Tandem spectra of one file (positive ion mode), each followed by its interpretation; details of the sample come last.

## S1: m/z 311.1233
311.1250	100	precursor
263.1389	81
138.0550	71	C7H8NO2+ (loss of C7H11NO4)
293.1137	52	C14H17N2O5+ (loss of H2O)
249.1234	51	C13H17N2O3+ (loss of CH2O3)
156.0655	39	C7H10NO3+ (loss of C7H9NO3)
293.1502	38
215.8664	33
245.1283	26
265.1545	24
ID: Composition C14H19N2O6+; not identified further. Estimated probability 0.96. tR 166 s.

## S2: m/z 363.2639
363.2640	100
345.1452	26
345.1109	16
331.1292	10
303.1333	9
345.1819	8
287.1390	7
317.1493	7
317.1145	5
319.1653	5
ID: Unknown. tR 167 s.

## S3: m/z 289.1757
86.0970	100	C5H12N+
146.1176	87	C7H16NO2+ (loss of C6H9NO3)
271.1078	57
84.0450	29	C4H6NO+
289.1751	19	precursor
245.1285	17
272.1490	16	C13H22NO5+ (loss of NH3)
144.0657	13	C6H10NO3+ (loss of C7H15NO2)
212.1280	12	C11H18NO3+ (loss of C2H7NO2)
227.1172	6
ID: Tentative composition C13H25N2O5+. Estimated probability 0.65. tR 172 s.

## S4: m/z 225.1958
225.1959	100	precursor
207.1855	79	C13H23N2+ (loss of H2O)
207.0917	36
151.1230	34	C9H15N2+ (loss of C4H10O)
207.1131	4
217.0371	3
217.0507	3
165.1385	2
179.1067	1
179.0702	1
ID: Tentative composition C13H25N2O+. The call may need more than this one scan. Estimated probability 0.78. tR 173 s.

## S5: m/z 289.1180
146.1176	100
86.0970	96	C5H12N+
84.0450	27	C4H6NO+
272.1492	15
144.0656	15	C6H10NO3+ (loss of C9H7NO)
212.1281	11
289.1178	7	precursor
116.0709	3
271.1077	3
184.1332	3
ID: Tentative composition C15H17N2O4+. Estimated probability 0.73. tR 173 s.

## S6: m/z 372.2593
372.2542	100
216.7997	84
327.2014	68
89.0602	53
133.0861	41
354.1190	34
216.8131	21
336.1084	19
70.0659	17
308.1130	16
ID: Composition C16H38NO8+; not identified further. A better scan would help confirm this. tR 178 s.

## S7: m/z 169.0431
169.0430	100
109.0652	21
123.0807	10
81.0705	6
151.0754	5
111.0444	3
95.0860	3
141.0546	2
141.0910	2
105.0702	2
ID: By mass alone: 109.0652 C7H9O+, 105.0702 C8H9+, 81.0705 C6H9+. tR 179 s.

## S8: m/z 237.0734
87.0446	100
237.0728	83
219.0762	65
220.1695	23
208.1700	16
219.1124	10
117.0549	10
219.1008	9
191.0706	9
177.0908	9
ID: Tentative composition C10H14NaO5+. This ion alone may not settle the call. tR 184 s.

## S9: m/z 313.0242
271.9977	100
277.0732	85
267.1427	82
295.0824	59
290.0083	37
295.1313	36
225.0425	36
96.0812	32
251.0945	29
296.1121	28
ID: By mass alone: 96.0812 C6H10N+. tR 184 s.

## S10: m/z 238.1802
111.0682	100
238.1800	58	precursor
220.1332	21
192.1020	13
220.0967	13
110.0603	6	C6H8NO+ (loss of C8H16O)
83.0736	6
220.0798	6
206.0812	6
220.1691	5	C14H22NO+ (loss of H2O)
ID: Tentatively Piroctone, Cc1cc(CC(C)CC(C)(C)C)n(O)c(=O)c1 (C14H23NO2, [M+H]+). Estimated probability 0.61. tR 185 s.
Possible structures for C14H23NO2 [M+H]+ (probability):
Piroctone, Cc1cc(CC(C)CC(C)(C)C)n(O)c(=O)c1 61%
something else 39%

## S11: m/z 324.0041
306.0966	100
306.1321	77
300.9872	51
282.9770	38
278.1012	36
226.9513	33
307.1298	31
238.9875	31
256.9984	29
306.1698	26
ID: Likely inorganic or metal-containing ion. A better scan would help confirm this. Estimated probability 0.78. tR 186 s.

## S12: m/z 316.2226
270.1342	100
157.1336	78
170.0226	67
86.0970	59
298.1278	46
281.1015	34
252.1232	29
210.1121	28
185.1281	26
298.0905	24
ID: Tentative composition C15H30N3O4+. A better scan would help confirm this. tR 186 s.

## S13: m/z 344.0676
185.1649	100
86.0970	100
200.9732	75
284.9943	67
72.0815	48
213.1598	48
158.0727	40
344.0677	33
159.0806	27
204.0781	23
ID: Likely metal adduct ion. Estimated probability 0.54. tR 187 s.

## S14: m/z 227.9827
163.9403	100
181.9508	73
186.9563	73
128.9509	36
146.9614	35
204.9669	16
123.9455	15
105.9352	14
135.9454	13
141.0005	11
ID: Likely inorganic or metal-containing ion. Estimated probability 0.80. tR 192 s.

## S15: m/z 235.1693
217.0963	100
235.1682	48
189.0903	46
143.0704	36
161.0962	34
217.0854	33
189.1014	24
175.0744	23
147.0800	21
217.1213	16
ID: Tentative composition C15H23O2+. tR 192 s.

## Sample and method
Source given for the study: environmental samples
Study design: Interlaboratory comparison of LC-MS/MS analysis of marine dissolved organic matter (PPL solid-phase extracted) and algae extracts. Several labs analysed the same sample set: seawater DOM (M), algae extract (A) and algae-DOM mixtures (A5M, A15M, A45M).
Sample: method: laboratory 8; material: algae extract 45% in marine DOM; extract: PPL solid-phase extraction
Data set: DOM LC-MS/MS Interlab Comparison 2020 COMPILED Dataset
